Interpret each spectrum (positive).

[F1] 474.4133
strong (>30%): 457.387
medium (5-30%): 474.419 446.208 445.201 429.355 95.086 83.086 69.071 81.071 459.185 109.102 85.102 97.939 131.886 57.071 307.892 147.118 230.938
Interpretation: By mass alone: 109.102 C8H13+, 81.071 C6H9+. No confident formula. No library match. Retention time: 13.9 min.

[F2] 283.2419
strong (>30%): 283.243 [precursor] 83.086 [C6H11+] 57.071 [C4H9+] 69.071 [C5H9+] 97.102 [C7H13+] 89.060 95.086 [C7H11+] 81.071 [C6H9+] 71.086 [C5H11+]
medium (5-30%): 248.245 109.102 [C8H13+] 135.117 [C10H15+] 213.890 231.900 121.102 [C9H13+] 266.257 149.133 [C11H17+] 111.117 [C8H15+]
Interpretation: Best ion formula, uncertain: C21H31+. This spectrum alone may not be enough to confirm it. Retention time: 13.9 min.

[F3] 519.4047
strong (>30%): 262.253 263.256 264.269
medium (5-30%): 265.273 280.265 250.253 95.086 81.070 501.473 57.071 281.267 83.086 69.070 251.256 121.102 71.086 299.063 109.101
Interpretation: By mass alone: 121.102 C9H13+, 109.101 C8H13+, 95.086 C7H11+, 83.086 C6H11+, 81.070 C6H9+, 71.086 C5H11+, 69.070 C5H9+, 57.071 C4H9+. No confident formula. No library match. Retention time: 14.0 min.

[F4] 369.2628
strong (>30%): 147.117 [C11H15+] 161.133 [C12H17+] 171.976 83.050 [C5H7O+] 93.058 95.086 [C7H11+] 135.117 [C10H15+] 109.102 [C8H13+] 313.121 81.071 [C6H9+] 149.133 [C11H17+] 57.071 [C4H9+] 175.149 [C13H19+] 83.086 [C6H11+] 215.180 121.102 [C9H13+] 71.086 [C5H11+]
medium (5-30%): 97.102 [C7H13+]
Interpretation: Best ion formula, uncertain: C21H37O5+. This spectrum alone may not be enough to confirm it. Retention time: 13.9 min.

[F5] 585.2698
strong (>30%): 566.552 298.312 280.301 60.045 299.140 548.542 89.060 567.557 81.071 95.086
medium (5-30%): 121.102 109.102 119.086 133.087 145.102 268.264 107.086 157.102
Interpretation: By mass alone: 157.102 C12H13+, 145.102 C11H13+, 133.087 C6H13O3+, 121.102 C9H13+, 119.086 C9H11+, 109.102 C8H13+, 107.086 C8H11+, 95.086 C7H11+, 89.060 C4H9O2+, 81.071 C6H9+. Commonly read as 133.087 (polyethylene glycol unit), 89.060 (polyethylene glycol unit), though other structures fit. No confident formula. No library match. Retention time: 13.9 min.

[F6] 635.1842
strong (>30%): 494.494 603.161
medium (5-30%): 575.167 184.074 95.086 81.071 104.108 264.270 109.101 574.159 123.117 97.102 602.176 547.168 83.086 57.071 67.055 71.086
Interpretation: Losses from the precursor: CH4O to 603.161, C2H4O2 to 575.167. By mass alone: 123.117 C9H15+, 109.101 C8H13+, 104.108 C5H14NO+, 97.102 C7H13+, 95.086 C7H11+, 83.086 C6H11+, 81.071 C6H9+, 71.086 C5H11+, 67.055 C5H7+, 57.071 C4H9+. No confident formula. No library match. Retention time: 13.9 min.

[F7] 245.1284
strong (>30%): 245.129 [precursor] 70.066 [C4H8N+] 120.081 [C8H10N+]
medium (5-30%): 147.117 [C11H15+ (loss of C3H2N2O2)] 133.102 [C10H13+] 161.133 [C12H17+ (loss of C2N2O2)] 175.149 149.133 [C11H17+ (loss of C3N2O2)] 119.086 [C9H11+] 95.086 [C7H11+] 163.149 217.135 [C13H17N2O+ (loss of CO)] 121.101 [C9H13+] 81.071 [C6H9+] 135.117 [C10H15+] 189.164 109.102 [C8H13+] 93.071 [C7H9+]
Interpretation: Likely cyclo(L-Phe-D-Pro), O=C1NC(Cc2ccccc2)C(=O)N2CCCC12 or a close isomer (C14H16N2O2, [M+H]+). Retention time: 13.9 min.
Ranked candidates for C14H16N2O2 [M+H]+: cyclo(L-Phe-D-Pro), O=C1NC(Cc2ccccc2)C(=O)N2CCCC12, p=0.78 | O=C1NC(=O)C(Cc2ccccc2)N2CCCC12, p=0.04 | O=C1NC(=O)N2CCCC2C1Cc1ccccc1, p=0.03 | none of these, p=0.15

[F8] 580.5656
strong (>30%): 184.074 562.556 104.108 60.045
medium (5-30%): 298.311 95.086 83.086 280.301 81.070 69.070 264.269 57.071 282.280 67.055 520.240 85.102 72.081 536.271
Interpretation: By mass alone: 104.108 C5H14NO+, 95.086 C7H11+, 83.086 C6H11+, 81.070 C6H9+, 72.081 C4H10N+, 69.070 C5H9+, 67.055 C5H7+, 57.071 C4H9+. Commonly read as 104.108 (choline), though other structures fit. No confident formula. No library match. Retention time: 13.9 min.

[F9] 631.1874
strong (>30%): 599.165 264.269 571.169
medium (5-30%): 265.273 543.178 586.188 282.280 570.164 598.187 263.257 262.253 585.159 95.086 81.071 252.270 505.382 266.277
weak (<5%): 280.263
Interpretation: Losses from the precursor: CH4O to 599.165. Tentative formulas, best first: C34H34BrF2N4O+ (75% of fragment height). Top candidate: [M+H]+ of C34H33BrF2N4O. Assuming C34H34BrF2N4O+: assigned ions: 599.165 C33H30BrF2N4+, 586.188 C33H34BrFN3O+, 543.178 C30H32BrN4O+, 95.086 C7H11+, 81.071 C6H9+. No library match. Retention time: 13.9 min.

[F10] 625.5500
strong (>30%): 115.087 [C5H11N2O+] 70.066 [C4H8N+]
medium (5-30%): 365.317 [C22H41N2O2+] 383.327 [C22H43N2O3+] 347.305 332.233 97.101 [C7H13+] 237.221 [C16H29O+] 221.888 116.071 [C5H10NO2+] 81.070 [C6H9+] 294.242 538.251 147.077 [C5H11N2O3+] 266.249 [C17H32NO+] 83.086 [C6H11+] 69.071 [C5H9+] 95.086 [C7H11+]
Interpretation: Likely formula C37H72N2O5 ([M+H]+, ion C37H73N2O5+). Retention time: 13.9 min.
Ranked candidates for C37H72N2O5 [M+H]+: Ornithine-containing lipid, CC(C)CCCCCCCCCCCC(=O)OC(CCCCCCCCCCCC(C)C)CC(=O)NC(CCCN)C(=O)O, p=0.15 | CCCCCCCCCCCCCCC(CC(=O)NC(CCCN)C(=O)O)OC(=O)CCCCCCCCCCCC(C)C (in silico), p=0.06 | CCCCCCCCCCCCCCC(=O)OC(CCCCCCCCCCCCCC)CC(=O)NC(CCCN)C(=O)O (in silico), p=0.03 | none of these, p=0.76

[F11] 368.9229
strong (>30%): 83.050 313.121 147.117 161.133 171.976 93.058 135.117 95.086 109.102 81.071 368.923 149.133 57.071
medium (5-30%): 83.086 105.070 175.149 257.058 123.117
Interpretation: [M+H]+ of C13H10Br2N2O; a weak lead is 1,3-bis(4-bromophenyl)urea, O=C(Nc1ccc(Br)cc1)Nc1ccc(Br)cc1 or something close to it. Retention time: 13.9 min.

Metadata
Source given for the study: cereal vinegar sediment (food)
Instrument: Q Exactive HF-X
Sample metadata: method: positive mode, HSS T3, Q Exactive HF-X; material: cereal vinegar sediment; extract: 80% methanol
Dataset: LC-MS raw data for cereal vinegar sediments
Tags: cereal vinegar sediment, LC-MS
